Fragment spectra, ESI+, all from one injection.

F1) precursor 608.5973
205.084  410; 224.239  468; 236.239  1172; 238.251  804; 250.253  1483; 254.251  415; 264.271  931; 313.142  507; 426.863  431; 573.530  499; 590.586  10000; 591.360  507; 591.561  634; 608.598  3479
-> Likely formula C39H77NO3 ([M+H]+, ion C39H78NO3+). This scan alone may not settle the call. Eluted at 502 s.

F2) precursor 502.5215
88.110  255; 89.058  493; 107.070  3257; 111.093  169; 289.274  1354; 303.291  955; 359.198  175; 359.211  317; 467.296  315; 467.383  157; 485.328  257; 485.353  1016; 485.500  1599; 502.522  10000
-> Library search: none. No formula scored well. Low-mass fragments fit 111.093 C6H11N2+, 107.070 C4H11O3+, 89.058 C4H9O2+. Often a marker: 89.058 (polyethylene glycol unit); isomers are possible. Eluted at 504 s.

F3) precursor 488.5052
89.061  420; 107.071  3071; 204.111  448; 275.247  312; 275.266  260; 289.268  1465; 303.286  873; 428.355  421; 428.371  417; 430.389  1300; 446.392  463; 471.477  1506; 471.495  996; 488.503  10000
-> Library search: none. No formula scored well. Neutral losses: NH3 to 471.477. Low-mass fragments fit 107.071 C4H11O3+, 89.061 C4H9O2+. Eluted at 489 s.

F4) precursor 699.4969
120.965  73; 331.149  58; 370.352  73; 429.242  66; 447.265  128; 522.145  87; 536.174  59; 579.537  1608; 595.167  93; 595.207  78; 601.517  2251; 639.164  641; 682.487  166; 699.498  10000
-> Likely formula C37H73O8P ([M+Na]+, ion C37H73NaO8P+). Eluted at 502 s.

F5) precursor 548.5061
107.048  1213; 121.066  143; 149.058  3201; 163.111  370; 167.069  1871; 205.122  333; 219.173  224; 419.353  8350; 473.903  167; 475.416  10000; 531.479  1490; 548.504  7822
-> [M+NH4]+ of C35H62O3; probably Irganox 1076, CCCCCCCCCCCCCCCCCCOC(=O)CCc1cc(C(C)(C)C)c(O)c(C(C)(C)C)c1 or a near isomer. Likely class: Fatty Acyls. Eluted at 493 s.
Structure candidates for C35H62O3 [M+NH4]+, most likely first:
Irganox 1076, CCCCCCCCCCCCCCCCCCOC(=O)CCc1cc(C(C)(C)C)c(O)c(C(C)(C)C)c1: 0.77
octadecyl 3-(2,3-ditert-butyl-4-hydroxyphenyl)propanoate, CCCCCCCCCCCCCCCCCCOC(=O)CCc1ccc(O)c(C(C)(C)C)c1C(C)(C)C: 0.03
other: 0.20

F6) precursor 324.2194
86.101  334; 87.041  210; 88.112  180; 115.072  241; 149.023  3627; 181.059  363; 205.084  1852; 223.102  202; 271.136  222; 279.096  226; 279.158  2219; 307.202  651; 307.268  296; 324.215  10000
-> Ion formula C18H30NO4+; adduct and structure open. This scan alone may not settle the call. Eluted at 504 s.

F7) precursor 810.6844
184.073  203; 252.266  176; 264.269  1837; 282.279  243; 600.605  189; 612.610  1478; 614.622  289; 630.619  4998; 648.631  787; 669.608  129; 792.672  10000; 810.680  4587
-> A weak lead: HexCer 42:2;O2, C48H91NO8, [M+H]+. Eluted at 477 s.

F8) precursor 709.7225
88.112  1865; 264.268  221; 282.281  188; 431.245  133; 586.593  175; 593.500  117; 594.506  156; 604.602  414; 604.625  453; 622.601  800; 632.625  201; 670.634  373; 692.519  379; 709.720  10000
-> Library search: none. Tentative formulas, best first: C45H93N2O3+ (score 0.09, explains 42%). Low-mass fragments fit 88.112 C5H14N+. Eluted at 515 s.

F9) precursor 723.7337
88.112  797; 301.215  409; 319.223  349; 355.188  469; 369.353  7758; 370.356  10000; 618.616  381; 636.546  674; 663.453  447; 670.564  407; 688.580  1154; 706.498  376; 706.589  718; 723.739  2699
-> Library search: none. Tentative formulas, best first: C46H95N2O3+ (score 0.19, explains 57%). Low-mass fragments fit 88.112 C5H14N+. Eluted at 527 s.

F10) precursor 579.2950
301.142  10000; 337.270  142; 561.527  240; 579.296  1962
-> Ion formula probably C32H44NaO8+. This scan alone may not settle the call. Eluted at 492 s.

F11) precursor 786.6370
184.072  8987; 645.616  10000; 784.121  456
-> Ion formula probably C45H89NO7P+. Eluted at 502 s.

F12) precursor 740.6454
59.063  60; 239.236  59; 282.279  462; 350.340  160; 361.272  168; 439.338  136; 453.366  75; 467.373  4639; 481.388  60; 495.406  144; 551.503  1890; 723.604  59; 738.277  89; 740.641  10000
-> Ion formula probably C44H86NO7+. Eluted at 506 s.

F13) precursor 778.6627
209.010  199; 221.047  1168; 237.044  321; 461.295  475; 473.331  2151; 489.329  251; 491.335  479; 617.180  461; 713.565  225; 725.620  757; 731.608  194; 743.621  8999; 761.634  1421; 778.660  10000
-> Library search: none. No formula scored well. Neutral losses: NH3 to 761.634, H2O + NH3 to 743.621. Eluted at 545 s.

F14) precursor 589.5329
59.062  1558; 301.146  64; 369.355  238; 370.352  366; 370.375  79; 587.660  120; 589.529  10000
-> Ion formula C37H69N2O3+; adduct and structure open. This ion alone may not settle the call. Eluted at 496 s.

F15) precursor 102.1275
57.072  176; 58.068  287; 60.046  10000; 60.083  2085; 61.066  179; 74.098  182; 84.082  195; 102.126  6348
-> Ion formula probably C6H16N+. Eluted at 503 s.

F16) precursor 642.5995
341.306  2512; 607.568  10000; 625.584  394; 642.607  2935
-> Ion formula probably C39H80NO5+. Eluted at 536 s.

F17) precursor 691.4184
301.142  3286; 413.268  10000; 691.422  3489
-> Ion formula probably C40H60NaO8+. Eluted at 505 s.

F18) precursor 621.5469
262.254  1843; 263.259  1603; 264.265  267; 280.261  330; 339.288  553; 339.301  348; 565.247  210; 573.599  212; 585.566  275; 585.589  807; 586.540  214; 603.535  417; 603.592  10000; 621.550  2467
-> Ion formula probably C39H73O5+. Some main peaks are unassigned, so the spectrum may be mixed. Eluted at 489 s.

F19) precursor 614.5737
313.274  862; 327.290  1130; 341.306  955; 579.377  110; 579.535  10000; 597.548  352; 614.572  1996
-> Ion formula probably C37H76NO5+. Eluted at 509 s.

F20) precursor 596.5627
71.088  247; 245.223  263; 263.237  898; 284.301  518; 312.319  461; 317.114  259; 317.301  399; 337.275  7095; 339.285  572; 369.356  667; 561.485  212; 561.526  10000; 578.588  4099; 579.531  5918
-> Likely formula C37H70O4 ([M+NH4]+, ion C37H74NO4+). This scan alone may not settle the call. Eluted at 492 s.

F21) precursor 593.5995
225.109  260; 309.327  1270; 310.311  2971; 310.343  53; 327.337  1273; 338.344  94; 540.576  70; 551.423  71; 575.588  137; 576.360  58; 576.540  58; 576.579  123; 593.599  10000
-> [M+H]+ of C38H76N2O2; probably CCCCCCCCCCCCCCCCCC(=O)NCCNC(=O)CCCCCCCCCCCCCCCCC or a near isomer. Likely class: Fatty Acyls. Eluted at 498 s.
Structure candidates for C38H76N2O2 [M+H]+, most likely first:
CCCCCCCCCCCCCCCCCC(=O)NCCNC(=O)CCCCCCCCCCCCCCCCC: 0.74
other: 0.26

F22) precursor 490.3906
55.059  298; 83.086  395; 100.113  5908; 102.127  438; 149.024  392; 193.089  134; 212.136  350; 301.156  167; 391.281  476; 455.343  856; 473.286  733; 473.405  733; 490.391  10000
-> Likely formula C30H51NO4 ([M+H]+, ion C30H52NO4+). This scan alone may not settle the call. Eluted at 504 s.

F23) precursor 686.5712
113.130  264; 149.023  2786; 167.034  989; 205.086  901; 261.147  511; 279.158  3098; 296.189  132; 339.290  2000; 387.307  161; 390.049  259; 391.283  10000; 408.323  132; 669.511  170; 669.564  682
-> Ion formula probably C43H76NO5+. Eluted at 476 s.

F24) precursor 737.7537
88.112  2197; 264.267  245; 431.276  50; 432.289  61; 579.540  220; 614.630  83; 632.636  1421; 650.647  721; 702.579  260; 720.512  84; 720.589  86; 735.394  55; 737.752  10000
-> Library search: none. Tentative formulas, best first: C47H97N2O3+ (score 0.37, explains 43%). Low-mass fragments fit 88.112 C5H14N+. Eluted at 540 s.

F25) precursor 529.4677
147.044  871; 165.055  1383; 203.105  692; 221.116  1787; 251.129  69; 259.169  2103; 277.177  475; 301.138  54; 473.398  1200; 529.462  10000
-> [M+H]+ of C35H60O3; a weak lead is CCCCCCCCCCCCCCCCCCOC(=O)C=Cc1cc(C(C)(C)C)c(O)c(C(C)(C)C)c1 or something close to it. Eluted at 506 s.
Structure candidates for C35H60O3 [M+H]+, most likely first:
CCCCCCCCCCCCCCCCCCOC(=O)C=Cc1cc(C(C)(C)C)c(O)c(C(C)(C)C)c1: 0.67
other: 0.33

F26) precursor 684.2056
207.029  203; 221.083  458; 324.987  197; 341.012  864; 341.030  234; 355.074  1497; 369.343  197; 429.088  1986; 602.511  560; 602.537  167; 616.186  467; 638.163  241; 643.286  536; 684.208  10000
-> Reads as siloxane background ion. Eluted at 489 s.

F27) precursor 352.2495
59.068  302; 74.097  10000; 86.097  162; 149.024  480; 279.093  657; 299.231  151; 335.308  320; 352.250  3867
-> Ion formula C20H34NO4+; adduct and structure open. This scan alone may not settle the call. Eluted at 481 s.

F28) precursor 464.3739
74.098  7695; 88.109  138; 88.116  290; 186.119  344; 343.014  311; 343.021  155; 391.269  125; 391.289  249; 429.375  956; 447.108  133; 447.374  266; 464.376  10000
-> Ion formula probably C28H50NO4+. This scan alone may not settle the call. Eluted at 502 s.

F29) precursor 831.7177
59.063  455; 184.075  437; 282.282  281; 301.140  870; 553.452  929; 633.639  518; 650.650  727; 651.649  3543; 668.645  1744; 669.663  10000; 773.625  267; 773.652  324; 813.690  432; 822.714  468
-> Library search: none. No formula scored well. Neutral losses: C6H10O5 to 669.663, C6H12O6 to 651.649. Eluted at 495 s.

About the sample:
Organism: Mus musculus
Run details: strain: C57BL/6; treatment: high-fat diet, diet reversed to control; time: 24 weeks of age; material: plasma
Study: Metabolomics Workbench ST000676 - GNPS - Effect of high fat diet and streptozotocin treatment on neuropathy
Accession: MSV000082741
